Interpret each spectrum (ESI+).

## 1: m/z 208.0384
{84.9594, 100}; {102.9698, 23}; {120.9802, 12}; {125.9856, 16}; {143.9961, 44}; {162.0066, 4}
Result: Likely calcium adduct ion: CaC7H10N3O2+. Confidence 0.80. tR 496 s.

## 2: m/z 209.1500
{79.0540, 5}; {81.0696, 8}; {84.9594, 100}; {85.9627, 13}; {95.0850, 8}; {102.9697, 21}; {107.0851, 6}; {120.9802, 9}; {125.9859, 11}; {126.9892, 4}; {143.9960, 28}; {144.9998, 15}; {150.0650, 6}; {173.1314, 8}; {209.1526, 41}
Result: Tentative composition C13H21O2+. Some main peaks are unassigned, so the spectrum may be mixed. tR 544 s.

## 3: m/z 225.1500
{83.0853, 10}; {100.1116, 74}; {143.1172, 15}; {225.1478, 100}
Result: Small ions: 83.0853 C6H11+. tR 505 s.

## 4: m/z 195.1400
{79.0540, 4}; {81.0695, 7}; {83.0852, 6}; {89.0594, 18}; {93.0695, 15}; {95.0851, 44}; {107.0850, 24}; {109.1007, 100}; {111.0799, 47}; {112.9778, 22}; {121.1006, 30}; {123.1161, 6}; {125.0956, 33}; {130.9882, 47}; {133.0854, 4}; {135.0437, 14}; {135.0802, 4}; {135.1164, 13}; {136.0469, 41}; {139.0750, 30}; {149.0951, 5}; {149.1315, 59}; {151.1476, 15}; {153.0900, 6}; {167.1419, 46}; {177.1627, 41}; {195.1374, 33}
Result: Tentative composition C12H19O2+. Confidence 0.89. tR 504 s.
Annotated peaks: 79.0540 C6H7+ | 81.0695 C6H9+ | 83.0852 C6H11+ | 93.0695 C7H9+ | 95.0851 C7H11+ | 107.0850 C8H11+ (loss of C4H8O2) | 109.1007 C8H13+ (loss of C4H6O2) | 111.0799 C7H11O+ (loss of C5H8O) | 121.1006 C9H13+ (loss of C3H6O2) | 123.1161 C9H15+ (loss of C3H4O2) | 125.0956 C8H13O+ (loss of C4H6O) | 135.0802 C9H11O+ (loss of C3H8O) | 135.1164 C10H15+ (loss of C2H4O2) | 139.0750 C8H11O2+ (loss of C4H8) | 149.0951 C10H13O+ (loss of C2H6O) | 149.1315 C11H17+ (loss of CH2O2) | 151.1476 C11H19+ (loss of CO2) | 153.0900 C9H13O2+ (loss of C3H6) | 167.1419 C11H19O+ (loss of CO) | 195.1374 C12H19O2+ precursor

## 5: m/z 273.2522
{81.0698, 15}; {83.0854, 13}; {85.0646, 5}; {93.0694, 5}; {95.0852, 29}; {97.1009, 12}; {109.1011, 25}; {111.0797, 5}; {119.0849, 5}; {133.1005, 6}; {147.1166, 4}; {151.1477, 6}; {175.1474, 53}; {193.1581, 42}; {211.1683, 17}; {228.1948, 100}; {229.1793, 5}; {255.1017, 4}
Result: Tentative composition C15H33N2O2+. This ion alone may not settle the call. Confidence 0.64. tR 487 s.
Annotated peaks: 81.0698 C6H9+ | 83.0854 C6H11+ | 85.0646 C5H9O+ | 93.0694 C7H9+ | 95.0852 C7H11+ | 97.1009 C7H13+ | 109.1011 C8H13+ | 111.0797 C7H11O+ | 119.0849 C9H11+ | 133.1005 C10H13+ | 147.1166 C11H15+ | 228.1948 C13H26NO2+ (loss of C2H7N)

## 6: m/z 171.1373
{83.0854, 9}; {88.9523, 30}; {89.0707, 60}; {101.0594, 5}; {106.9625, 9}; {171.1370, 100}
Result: Likely formula C10H18O2 ([M+H]+, ion C10H19O2+). tR 516 s.

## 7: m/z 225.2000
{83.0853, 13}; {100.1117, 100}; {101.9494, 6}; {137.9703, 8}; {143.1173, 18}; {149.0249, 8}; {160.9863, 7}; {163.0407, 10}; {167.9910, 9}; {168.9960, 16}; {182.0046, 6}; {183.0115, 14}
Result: No annotation. tR 511 s.

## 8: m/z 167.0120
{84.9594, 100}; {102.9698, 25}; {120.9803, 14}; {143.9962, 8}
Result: Likely inorganic or metal-containing ion. Confidence 0.80. tR 485 s.

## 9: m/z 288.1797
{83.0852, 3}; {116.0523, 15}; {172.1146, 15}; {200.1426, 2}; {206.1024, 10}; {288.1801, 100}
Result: Likely formula C15H29NS2 ([M+H]+, ion C15H30NS2+). Confidence 0.72. tR 488 s.
Possible structures for C15H29NS2 [M+H]+ (probability): cyclohexyl N,N-dibutylcarbamodithioate, CCCCN(CCCC)C(=S)SC1CCCCC1 0.46 | other 0.54
Annotated peaks: 83.0852 C6H11+ | 116.0523 C5H10NS+ | 172.1146 C9H18NS+ | 206.1024 C9H20NS2+ (loss of C6H10) | 288.1801 C15H30NS2+ precursor

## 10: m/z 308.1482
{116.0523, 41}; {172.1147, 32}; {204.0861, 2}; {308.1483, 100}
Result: Candidate ion formulas, none certain: C17H26NS2+ (100% of fragment height). tR 495 s.

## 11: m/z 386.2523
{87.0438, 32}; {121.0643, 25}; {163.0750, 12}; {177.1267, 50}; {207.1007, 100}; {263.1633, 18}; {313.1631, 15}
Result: [M+NH4]+ of C20H32O6, probably Cc1cc(CCC(=O)OCCOCCOCCO)cc(C(C)(C)C)c1O. Likely class: Benzene and substituted derivatives. Confidence 0.80. tR 526 s.
Possible structures for C20H32O6 [M+NH4]+ (probability): Cc1cc(CCC(=O)OCCOCCOCCO)cc(C(C)(C)C)c1O 0.80 | other 0.20
Annotated peaks: 87.0438 C4H7O2+ | 121.0643 C8H9O+ | 163.0750 C10H11O2+ | 177.1267 C12H17O+ (*Cc1cc(C)c(O)c(C(C)(C)C)c1) | 207.1007 C12H15O3+ | 313.1631 C16H25O6+ (*c1cc(CCC(=O)OCCOCCOCCO)cc(C)c1O)

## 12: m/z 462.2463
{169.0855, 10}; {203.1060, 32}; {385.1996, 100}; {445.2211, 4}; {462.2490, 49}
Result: Tentative composition C25H36NO7+. Confidence 0.77. tR 518 s.
Annotated peaks: 169.0855 C9H13O3+ | 203.1060 C13H15O2+ | 385.1996 C23H29O5+ (loss of C2H7NO2) | 445.2211 C25H33O7+ (loss of NH3) | 462.2490 C25H36NO7+ precursor

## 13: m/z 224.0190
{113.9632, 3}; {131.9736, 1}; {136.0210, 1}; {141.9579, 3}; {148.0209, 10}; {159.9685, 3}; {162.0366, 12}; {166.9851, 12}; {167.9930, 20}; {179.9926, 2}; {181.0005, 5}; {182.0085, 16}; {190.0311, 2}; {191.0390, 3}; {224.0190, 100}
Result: [M+H]+ of C10H9NOS2, probably 1-(1,3-benzothiazol-2-ylsulfanyl)propan-2-one, CC(=O)CSc1nc2ccccc2s1. Likely class: Benzothiazoles. Confidence 0.76. tR 511 s.
Possible structures for C10H9NOS2 [M+H]+ (probability): 1-(1,3-benzothiazol-2-ylsulfanyl)propan-2-one, CC(=O)CSc1nc2ccccc2s1 0.76 | other 0.24
Annotated peaks: 136.0210 C7H6NS+ (*c1nc2ccccc2s1) | 148.0209 C8H6NS+ (loss of C2H4OS) | 162.0366 C9H8NS+ (loss of CH2OS) | 166.9851 C7H5NS2+• | 167.9930 C7H6NS2+ (*Sc1nc2ccccc2s1) | 179.9926 C8H6NS2+ (loss of C2H4O) | 181.0005 C8H7NS2+• | 182.0085 C8H8NS2+ (loss of C2H2O) | 190.0311 C10H8NOS+ (loss of H2S) | 191.0390 C10H9NOS+• | 224.0190 C10H10NOS2+ precursor

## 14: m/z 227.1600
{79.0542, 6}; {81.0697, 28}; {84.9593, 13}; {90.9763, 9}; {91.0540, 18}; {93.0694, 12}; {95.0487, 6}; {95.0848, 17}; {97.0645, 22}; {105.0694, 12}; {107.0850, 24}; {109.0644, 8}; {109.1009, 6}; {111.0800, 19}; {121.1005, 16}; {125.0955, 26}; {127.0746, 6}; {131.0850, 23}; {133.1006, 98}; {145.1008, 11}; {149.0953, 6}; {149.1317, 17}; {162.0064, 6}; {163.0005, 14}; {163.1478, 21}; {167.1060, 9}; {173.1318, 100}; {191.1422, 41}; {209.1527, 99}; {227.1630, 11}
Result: No annotation. tR 489 s.

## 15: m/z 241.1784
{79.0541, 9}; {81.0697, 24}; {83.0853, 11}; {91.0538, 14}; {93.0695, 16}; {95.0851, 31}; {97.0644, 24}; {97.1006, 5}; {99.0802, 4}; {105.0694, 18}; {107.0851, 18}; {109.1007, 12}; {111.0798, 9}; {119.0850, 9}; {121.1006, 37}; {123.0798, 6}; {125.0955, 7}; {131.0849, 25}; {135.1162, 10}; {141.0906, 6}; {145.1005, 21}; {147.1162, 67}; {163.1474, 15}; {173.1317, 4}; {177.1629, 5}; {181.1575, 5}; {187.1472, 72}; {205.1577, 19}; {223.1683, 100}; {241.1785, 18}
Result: A weak lead: FA 14:2;O, C14H24O3, [M+H]+. Confidence 0.51. tR 544 s.
Annotated peaks: 79.0541 C6H7+ | 81.0697 C6H9+ | 83.0853 C6H11+ | 91.0538 C7H7+ | 93.0695 C7H9+ | 95.0851 C7H11+ | 97.0644 C6H9O+ | 97.1006 C7H13+ | 99.0802 C6H11O+ | 105.0694 C8H9+ | 107.0851 C8H11+ | 109.1007 C8H13+ | 111.0798 C7H11O+ | 119.0850 C9H11+ | 121.1006 C9H13+ | 123.0798 C8H11O+ | 125.0955 C8H13O+ | 131.0849 C10H11+ | 135.1162 C10H15+ | 141.0906 C8H13O2+ | 145.1005 C11H13+ (loss of C3H12O3) | 147.1162 C11H15+ (loss of C3H10O3) | 163.1474 C12H19+ (loss of C2H6O3) | 173.1317 C13H17+ (loss of CH8O3) | 177.1629 C13H21+ (loss of CH2O2 + H2O) | 181.1575 C12H21O+ (loss of C2H4O2) | 187.1472 C14H19+ (loss of 3 H2O) | 205.1577 C14H21O+ (loss of 2 H2O) | 223.1683 C14H23O2+ (loss of H2O) | 241.1785 C14H25O3+ precursor

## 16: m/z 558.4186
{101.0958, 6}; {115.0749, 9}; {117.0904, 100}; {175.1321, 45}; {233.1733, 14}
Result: Tentatively PPG (9), CC(O)COC(C)COC(C)COC(C)COC(C)COC(C)COC(C)COC(C)COC(C)CO (C27H56O10, [M+NH4]+). Confidence 0.67. tR 503 s.
Possible structures for C27H56O10 [M+NH4]+ (probability): PPG (9), CC(O)COC(C)COC(C)COC(C)COC(C)COC(C)COC(C)COC(C)COC(C)CO 0.67 | other 0.33
Annotated peaks: 101.0958 C6H13O+ | 115.0749 C6H11O2+ | 117.0904 C6H13O2+ | 175.1321 C9H19O3+ | 233.1733 C12H25O4+

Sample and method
Source given for the study: environmental samples
Mass spectrometer: Q Exactive
Material: soil dissolved organic matter
Extract: solid phase extraction (PPL), methanol
Method: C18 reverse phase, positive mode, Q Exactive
Setting: Amazon rain-forest soil
Project: Soil DOM
